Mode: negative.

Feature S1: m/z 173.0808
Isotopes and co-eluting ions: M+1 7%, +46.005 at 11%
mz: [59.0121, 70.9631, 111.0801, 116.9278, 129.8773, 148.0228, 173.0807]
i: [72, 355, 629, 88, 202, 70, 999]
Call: Likely inorganic or metal-containing ion. A better scan would help confirm this. RT 17.0 min. CE 21.5.

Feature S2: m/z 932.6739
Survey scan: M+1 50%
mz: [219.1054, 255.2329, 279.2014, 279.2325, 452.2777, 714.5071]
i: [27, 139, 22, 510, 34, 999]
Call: Tentative composition C54H95NO9P-. RT 17.0 min. CE 21.5.
Peaks:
- m/z 714.5071 C39H73NO8P-
- m/z 279.2325 C18H31O2-
- m/z 255.2329 C16H31O2-

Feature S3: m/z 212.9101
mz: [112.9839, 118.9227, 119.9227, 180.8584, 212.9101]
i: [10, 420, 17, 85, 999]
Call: Likely inorganic or metal-containing ion. RT 17.0 min. CE 21.5.

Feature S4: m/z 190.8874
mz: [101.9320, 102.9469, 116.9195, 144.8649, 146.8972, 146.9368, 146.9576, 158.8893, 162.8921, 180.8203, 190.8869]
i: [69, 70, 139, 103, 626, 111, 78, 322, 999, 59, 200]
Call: Likely inorganic or metal-containing ion. The spectrum may be mixed. RT 17.0 min. CE 21.5.

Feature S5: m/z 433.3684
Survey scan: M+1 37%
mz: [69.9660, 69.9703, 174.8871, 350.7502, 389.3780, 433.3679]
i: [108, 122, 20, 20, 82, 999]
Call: Tentative composition C28H49O3-. RT 17.0 min. CE 21.5.

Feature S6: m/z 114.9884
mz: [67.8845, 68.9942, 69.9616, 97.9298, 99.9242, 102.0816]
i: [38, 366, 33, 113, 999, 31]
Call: Likely inorganic or metal-containing ion. A better scan would help confirm this. The spectrum may be mixed. RT 17.0 min. CE 21.5.

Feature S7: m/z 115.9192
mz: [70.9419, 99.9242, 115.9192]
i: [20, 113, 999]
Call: Likely inorganic or metal-containing ion. A better scan would help confirm this. RT 17.0 min. CE 21.5.

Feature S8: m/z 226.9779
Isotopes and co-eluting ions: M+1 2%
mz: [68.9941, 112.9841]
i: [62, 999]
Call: Likely inorganic or metal-containing ion. A better scan would help confirm this. RT 17.0 min. CE 21.5.

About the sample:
Organism: Solanum lycopersicum
Instrument: Thermo Q Exactive Plus Orbitrap
Study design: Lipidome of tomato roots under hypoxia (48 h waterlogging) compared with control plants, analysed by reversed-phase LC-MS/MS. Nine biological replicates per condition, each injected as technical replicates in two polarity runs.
Sample: strain: Moneymaker; material: roots; extract: isopropanol/chloroform/methanol lipid extraction; method: C30 reversed phase, negative mode; treatment: control (no waterlogging)
Study: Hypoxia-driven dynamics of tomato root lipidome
